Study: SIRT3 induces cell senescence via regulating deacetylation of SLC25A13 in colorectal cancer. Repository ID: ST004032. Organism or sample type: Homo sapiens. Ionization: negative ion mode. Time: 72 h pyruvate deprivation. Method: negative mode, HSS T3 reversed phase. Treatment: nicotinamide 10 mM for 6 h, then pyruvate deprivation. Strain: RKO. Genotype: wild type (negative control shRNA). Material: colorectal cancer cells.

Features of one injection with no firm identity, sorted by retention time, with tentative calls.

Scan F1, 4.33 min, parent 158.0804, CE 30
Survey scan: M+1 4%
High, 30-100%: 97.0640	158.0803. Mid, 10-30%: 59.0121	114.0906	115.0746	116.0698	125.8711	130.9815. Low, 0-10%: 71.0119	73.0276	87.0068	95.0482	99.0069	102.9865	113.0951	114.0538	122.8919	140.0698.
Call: Precursor loses C2H2O to 116.0698, HNCO to 115.0746, CO2 to 114.0906.

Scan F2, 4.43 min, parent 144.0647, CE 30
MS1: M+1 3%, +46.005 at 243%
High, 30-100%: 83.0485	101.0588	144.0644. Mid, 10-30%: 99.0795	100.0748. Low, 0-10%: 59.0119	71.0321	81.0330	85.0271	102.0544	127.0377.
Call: Precursor loses HNCO to 101.0588, CO2 to 100.0748.

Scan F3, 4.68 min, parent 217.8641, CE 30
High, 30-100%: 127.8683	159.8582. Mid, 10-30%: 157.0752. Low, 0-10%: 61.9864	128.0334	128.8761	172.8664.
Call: Reads as inorganic or metal-containing ion. Estimated probability 0.80.

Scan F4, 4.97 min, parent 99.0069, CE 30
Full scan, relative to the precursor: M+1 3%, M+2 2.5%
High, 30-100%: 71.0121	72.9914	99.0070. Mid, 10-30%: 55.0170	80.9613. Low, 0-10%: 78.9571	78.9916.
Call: Precursor loses CO to 71.0121, CO2 to 55.0170.

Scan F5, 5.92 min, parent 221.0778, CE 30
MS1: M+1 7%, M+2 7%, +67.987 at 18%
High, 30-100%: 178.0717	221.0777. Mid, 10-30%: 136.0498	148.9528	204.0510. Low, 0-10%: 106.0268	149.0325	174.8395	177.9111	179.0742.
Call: Precursor loses NH3 to 204.0510, HNCO to 178.0717. Tentative formulas, best first: C8H17N2OS2- 0.64. Top candidate: [M-H]- of C8H18N2OS2. Under C8H17N2OS2-: peaks explained: 204.0510 C8H14NOS2-, 178.0717 C7H16NS2-.

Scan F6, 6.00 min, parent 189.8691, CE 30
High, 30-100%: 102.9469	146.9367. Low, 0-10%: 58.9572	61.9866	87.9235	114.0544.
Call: Reads as inorganic or metal-containing ion. Estimated probability 0.80. The spectrum may be mixed.

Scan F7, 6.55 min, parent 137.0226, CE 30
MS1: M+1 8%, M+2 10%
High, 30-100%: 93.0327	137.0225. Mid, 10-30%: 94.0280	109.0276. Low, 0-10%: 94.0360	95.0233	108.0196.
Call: Precursor loses CO to 109.0276, CO2 to 93.0327.

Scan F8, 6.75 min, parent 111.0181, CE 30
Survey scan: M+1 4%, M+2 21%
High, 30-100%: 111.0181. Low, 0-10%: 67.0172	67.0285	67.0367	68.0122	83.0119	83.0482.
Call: Precursor loses HNCO to 68.0122, CO2 to 67.0285.

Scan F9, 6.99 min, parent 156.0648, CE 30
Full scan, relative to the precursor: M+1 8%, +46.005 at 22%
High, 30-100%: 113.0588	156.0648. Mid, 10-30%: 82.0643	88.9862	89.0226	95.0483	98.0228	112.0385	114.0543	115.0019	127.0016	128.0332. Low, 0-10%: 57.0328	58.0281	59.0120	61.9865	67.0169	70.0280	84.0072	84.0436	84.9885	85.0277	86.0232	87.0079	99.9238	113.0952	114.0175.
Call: Precursor loses C2H4 to 128.0332, C2H2O to 114.0543, HNCO to 113.0588, C2H2O3 to 82.0643.

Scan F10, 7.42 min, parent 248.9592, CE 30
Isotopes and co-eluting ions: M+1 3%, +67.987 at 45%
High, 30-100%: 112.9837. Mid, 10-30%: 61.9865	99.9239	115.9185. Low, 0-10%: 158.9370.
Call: Reads as inorganic or metal-containing ion. Estimated probability 0.65.

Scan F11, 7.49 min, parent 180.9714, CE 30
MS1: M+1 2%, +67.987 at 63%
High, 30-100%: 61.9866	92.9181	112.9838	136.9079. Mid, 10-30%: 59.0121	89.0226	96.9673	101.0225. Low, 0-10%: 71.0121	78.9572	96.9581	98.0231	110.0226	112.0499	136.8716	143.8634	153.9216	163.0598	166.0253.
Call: Reads as inorganic or metal-containing ion. Estimated probability 0.80.

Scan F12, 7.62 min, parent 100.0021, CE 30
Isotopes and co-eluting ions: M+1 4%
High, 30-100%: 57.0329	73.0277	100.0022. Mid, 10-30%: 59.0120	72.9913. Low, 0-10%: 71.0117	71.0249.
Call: Precursor loses HCN to 72.9913.

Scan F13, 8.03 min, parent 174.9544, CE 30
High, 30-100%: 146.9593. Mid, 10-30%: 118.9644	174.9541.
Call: Reads as inorganic or metal-containing ion. Estimated probability 0.80.

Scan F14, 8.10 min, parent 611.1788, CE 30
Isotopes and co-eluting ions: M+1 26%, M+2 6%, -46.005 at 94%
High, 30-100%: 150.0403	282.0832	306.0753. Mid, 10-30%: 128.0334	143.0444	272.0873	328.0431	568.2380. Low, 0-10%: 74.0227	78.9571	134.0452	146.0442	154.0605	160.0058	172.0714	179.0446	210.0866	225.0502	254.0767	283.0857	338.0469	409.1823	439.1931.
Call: Best ion formula, uncertain: C21H27N10O12-. This ion alone may not settle the call. Estimated probability 0.89.
Fragment ions: 134.0452 C4H8NO4-; 146.0442 C5H8NO4-; 154.0605 C6H8N3O2-; 172.0714 C6H10N3O3-; 179.0446 C8H7N2O3-; 210.0866 C9H12N3O3-; 225.0502 C9H9N2O5-; 254.0767 C10H12N3O5-; 272.0873 C10H14N3O6-; 338.0469 C10H8N7O7-

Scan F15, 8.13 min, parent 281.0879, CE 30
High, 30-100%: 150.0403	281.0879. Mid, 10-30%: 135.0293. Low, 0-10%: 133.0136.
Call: Precursor loses C6H10O4 to 135.0293. Tentative formulas, best first: C11H13N4O5- 0.84. Top candidate: [M-H]- of C11H14N4O5. Under C11H13N4O5-: peaks explained: 150.0403 C4H8NO5-, 135.0293 C4H7O5-, 133.0136 C4H5O5-.
